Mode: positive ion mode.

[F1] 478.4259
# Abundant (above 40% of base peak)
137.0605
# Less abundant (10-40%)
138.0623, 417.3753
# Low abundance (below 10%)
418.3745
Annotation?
Ranked ion formulas (unconfirmed): C30H56NO3+ (score 0.67, explains 64%). If right, neutral C30H55NO3, [M+H]+. If C30H56NO3+: peaks explained: 417.3753 C28H49O2+, 137.0605 C8H9O2+. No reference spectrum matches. Retention time: 8.3 min.

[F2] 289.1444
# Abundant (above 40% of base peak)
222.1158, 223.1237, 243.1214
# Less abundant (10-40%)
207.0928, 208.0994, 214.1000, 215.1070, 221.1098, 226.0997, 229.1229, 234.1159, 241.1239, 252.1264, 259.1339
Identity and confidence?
Precursor loses CH2O to 259.1339, C2H4O2 to 229.1229. Formula: undetermined. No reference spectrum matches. Retention time: 8.3 min.

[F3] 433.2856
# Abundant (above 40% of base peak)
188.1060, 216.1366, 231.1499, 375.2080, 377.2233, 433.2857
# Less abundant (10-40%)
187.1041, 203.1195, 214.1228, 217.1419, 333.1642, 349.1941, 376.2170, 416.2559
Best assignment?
Composition C28H37N2O2+; not identified further. A better scan would help confirm this. Retention time: 8.5 min.

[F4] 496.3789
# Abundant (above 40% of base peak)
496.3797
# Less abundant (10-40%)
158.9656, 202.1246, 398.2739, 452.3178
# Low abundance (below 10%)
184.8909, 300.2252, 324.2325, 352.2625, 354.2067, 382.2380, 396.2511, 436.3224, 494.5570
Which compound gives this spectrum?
Ion formula probably C32H50NO3+. Retention time: 8.8 min.

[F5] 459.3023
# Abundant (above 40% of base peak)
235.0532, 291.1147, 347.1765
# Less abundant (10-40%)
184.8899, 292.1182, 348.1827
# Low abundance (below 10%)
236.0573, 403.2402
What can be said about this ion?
Likely formula C28H43O3P ([M+H]+, ion C28H44O3P+). Class: Benzene and substituted derivatives. Retention time: 9.1 min.
Ranked candidates for C28H43O3P [M+H]+: bis(2,4-ditert-butylphenyl) hydrogen phosphite, CC(C)(C)c1ccc(OP(O)Oc2ccc(C(C)(C)C)cc2C(C)(C)C)c(C(C)(C)C)c1, p=0.49 | bis(3,5-ditert-butylphenyl) hydrogen phosphite, CC(C)(C)c1cc(OP(O)Oc2cc(C(C)(C)C)cc(C(C)(C)C)c2)cc(C(C)(C)C)c1, p=0.03 | bis(3,4-ditert-butylphenyl) hydrogen phosphite, CC(C)(C)c1ccc(OP(O)Oc2ccc(C(C)(C)C)c(C(C)(C)C)c2)cc1C(C)(C)C, p=0.03 | none of these, p=0.45
Annotated peaks: 235.0532: C12H12O3P+ | 291.1147: C16H20O3P+ | 403.2402: C24H36O3P+

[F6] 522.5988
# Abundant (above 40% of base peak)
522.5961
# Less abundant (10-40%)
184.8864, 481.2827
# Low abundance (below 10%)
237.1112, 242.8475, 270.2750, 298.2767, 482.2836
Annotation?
Ion formula probably C36H76N+. Retention time: 9.2 min.

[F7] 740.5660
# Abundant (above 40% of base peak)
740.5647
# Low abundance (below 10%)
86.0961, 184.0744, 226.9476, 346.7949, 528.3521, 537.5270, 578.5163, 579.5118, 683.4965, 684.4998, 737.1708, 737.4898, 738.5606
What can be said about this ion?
By mass alone: 86.0961 C5H12N+. Ranked ion formulas (unconfirmed): C40H79NNaO9+ (score 0.38, explains 60%). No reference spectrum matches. Retention time: 9.3 min.

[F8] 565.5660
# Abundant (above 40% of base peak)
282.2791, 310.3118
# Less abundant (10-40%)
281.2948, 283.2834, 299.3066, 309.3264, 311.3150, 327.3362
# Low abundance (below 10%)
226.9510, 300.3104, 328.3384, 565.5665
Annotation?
Ion formula probably C36H73N2O2+. This spectrum alone may not be enough to confirm it. Retention time: 9.5 min.
Ranked candidates for C36H72N2O2 [M+H]+: N-[2-(hexadecanoylamino)ethyl]octadecanamide, CCCCCCCCCCCCCCCCCC(=O)NCCNC(=O)CCCCCCCCCCCCCCC, p=0.10 | CCCCCCCCCCCCCCCC(=O)NCCN(CC)C(=O)CCCCCCCCCCCCCCC (in silico), p=0.04 | none of these, p=0.86
Annotated peaks: 282.2791: C18H36NO+ | 299.3066: C18H39N2O+ | 309.3264: C20H41N2+ | 310.3118: C20H40NO+ | 565.5665: C36H73N2O2+ precursor

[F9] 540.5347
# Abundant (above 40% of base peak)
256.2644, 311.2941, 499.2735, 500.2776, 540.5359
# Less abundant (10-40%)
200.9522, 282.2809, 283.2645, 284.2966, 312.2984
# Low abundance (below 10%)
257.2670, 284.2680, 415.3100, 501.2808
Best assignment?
Composition C34H70NO3+; not identified further. A better scan would help confirm this. Retention time: 9.5 min.

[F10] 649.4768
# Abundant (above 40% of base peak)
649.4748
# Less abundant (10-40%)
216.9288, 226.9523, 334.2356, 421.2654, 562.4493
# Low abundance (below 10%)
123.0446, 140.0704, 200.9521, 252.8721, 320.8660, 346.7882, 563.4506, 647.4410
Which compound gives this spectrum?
Composition C35H66N2NaO7+; not identified further. A better scan would help confirm this. Retention time: 9.7 min.

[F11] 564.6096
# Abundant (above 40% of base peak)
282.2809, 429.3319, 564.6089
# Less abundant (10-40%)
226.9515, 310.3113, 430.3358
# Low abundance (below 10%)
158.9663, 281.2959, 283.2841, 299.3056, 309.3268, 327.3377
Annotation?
Likely inorganic or metal-containing ion. A better scan would help confirm this. Retention time: 9.7 min.

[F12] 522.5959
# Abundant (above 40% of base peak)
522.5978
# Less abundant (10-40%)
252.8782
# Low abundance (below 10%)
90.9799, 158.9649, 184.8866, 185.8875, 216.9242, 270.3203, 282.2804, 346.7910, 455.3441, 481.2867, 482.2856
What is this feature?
Ion formula probably C36H76N+. A better scan would help confirm this. Retention time: 9.8 min.

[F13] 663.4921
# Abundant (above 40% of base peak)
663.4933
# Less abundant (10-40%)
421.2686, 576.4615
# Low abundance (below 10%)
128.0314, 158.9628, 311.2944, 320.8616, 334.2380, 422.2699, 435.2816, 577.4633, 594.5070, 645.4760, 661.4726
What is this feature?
Tentatively Topostin D (D640), CCCCCCCCCCCCCC(CC(=O)NCC(=O)NC(CO)C(=O)O)OC(=O)CCCCCCCCCCCC(C)C or a related isomer (C36H68N2O7, [M+Na]+). Class: Carboxylic acids and derivatives. A better scan would help confirm this. Retention time: 9.8 min.
Ranked candidates for C36H68N2O7 [M+Na]+: CC(C)CCCCCCCCCCCC(=O)OC(CCCCCCCCCCC(C)C)CC(=O)NCC(=O)NC(CO)C(=O)O, p=0.30 | Topostin D (D640), CCCCCCCCCCCCCC(CC(=O)NCC(=O)NC(CO)C(=O)O)OC(=O)CCCCCCCCCCCC(C)C, p=0.10 | NAGlySer 15:0/16:0, CCCCCCCCCCCCCCC(=O)OC(CCCCCCCC)CCCCCCC(=O)NCC(=O)NC(CO)C(=O)O, p=0.04 | CC(C)CCCCCCCCCCCC(CC(=O)NCC(=O)NC(CO)C(=O)O)OC(=O)CCCCCCCCCCC(C)C (in silico), p=0.03 | none of these, p=0.53
Annotated peaks: 128.0314: C3H7NNaO3+ | 311.2944: C20H39O2+ | 334.2380: C20H32NO3+ | 421.2686: C21H38N2NaO5+ | 576.4615: C33H63NNaO5+ | 663.4933: C36H68N2NaO7+ precursor

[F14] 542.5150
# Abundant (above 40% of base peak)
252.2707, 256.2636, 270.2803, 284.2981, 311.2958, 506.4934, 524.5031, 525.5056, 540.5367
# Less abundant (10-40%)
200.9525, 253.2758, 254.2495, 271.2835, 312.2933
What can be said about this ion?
Composition C33H68NO4+; not identified further. A better scan would help confirm this. Retention time: 9.8 min.

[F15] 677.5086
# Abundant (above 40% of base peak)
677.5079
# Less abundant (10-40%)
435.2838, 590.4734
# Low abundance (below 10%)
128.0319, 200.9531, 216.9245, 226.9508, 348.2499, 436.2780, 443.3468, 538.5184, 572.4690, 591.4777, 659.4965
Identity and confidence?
Composition C37H70N2NaO7+; not identified further. A better scan would help confirm this. Retention time: 10.0 min.

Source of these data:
Organism: Mus musculus
MS platform: maXis
Study design: Fecal metabolomics of mice in a study of how CRTAM modulation affects the balance between gut microbiota and the mucosal immune system, at baseline and during enteric Salmonella infection. Fecal samples were collected from individual mice at several days around infection, alongside extraction blanks.
This injection: time: day 10; material: feces; treatment: Salmonella infection; extract: 50% methanol; method: C18 reverse phase, positive ESI, Bruker maXis Impact; sex: female; health: healthy
Data set: SEED - Mouse Fecal Samples
Repository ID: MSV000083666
